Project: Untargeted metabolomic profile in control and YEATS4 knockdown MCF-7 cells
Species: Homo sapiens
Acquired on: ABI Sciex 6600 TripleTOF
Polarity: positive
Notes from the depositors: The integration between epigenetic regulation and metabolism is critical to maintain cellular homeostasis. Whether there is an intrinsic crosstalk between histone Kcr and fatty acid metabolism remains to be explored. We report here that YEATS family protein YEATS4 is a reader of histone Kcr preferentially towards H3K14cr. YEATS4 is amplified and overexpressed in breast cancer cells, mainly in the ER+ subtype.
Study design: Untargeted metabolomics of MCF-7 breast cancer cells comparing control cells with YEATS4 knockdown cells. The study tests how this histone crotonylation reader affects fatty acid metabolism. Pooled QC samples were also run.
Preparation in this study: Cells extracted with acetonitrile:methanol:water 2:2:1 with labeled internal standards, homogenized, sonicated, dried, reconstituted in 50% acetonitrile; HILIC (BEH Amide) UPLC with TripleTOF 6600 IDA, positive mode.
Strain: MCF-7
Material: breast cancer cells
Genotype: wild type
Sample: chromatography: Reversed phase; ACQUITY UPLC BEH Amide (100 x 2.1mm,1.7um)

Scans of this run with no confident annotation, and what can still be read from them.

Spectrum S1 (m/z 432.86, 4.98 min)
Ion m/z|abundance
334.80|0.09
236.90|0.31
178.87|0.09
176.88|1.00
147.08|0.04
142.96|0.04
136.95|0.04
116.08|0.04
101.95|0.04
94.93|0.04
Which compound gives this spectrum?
Likely inorganic or metal-containing ion. A better scan would help confirm this. (p = 0.77)

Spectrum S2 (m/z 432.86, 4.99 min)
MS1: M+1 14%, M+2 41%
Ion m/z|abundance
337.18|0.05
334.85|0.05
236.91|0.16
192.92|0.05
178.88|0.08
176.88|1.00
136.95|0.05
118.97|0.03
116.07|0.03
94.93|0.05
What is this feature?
Likely inorganic or metal-containing ion. A better scan would help confirm this. (p = 0.78)

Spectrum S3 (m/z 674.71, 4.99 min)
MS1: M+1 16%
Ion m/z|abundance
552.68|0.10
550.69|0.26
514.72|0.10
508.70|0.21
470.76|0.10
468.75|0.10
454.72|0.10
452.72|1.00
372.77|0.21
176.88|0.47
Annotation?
Likely inorganic or metal-containing ion. A better scan would help confirm this. (p = 0.78)

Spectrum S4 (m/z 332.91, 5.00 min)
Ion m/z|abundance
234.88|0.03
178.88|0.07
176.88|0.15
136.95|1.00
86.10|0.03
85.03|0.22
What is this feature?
Likely inorganic or metal-containing ion. (p = 0.80)

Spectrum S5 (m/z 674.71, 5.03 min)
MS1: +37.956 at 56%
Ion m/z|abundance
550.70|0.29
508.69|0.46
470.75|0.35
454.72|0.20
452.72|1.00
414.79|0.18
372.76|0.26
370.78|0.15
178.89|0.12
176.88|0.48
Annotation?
Likely inorganic or metal-containing ion. A better scan would help confirm this. (p = 0.78)

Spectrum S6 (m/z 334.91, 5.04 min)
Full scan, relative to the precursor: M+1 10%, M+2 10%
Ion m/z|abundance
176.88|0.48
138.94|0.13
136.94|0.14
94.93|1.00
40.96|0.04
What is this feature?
Likely inorganic or metal-containing ion. (p = 0.80)

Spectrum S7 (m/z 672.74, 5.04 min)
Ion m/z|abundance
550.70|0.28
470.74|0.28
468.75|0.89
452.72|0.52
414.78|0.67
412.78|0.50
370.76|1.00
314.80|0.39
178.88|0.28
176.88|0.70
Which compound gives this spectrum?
Likely inorganic or metal-containing ion. A better scan would help confirm this. (p = 0.78)

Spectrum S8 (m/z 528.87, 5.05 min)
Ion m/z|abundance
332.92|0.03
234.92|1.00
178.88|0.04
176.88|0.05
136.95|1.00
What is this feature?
Likely inorganic or metal-containing ion. (p = 0.80)
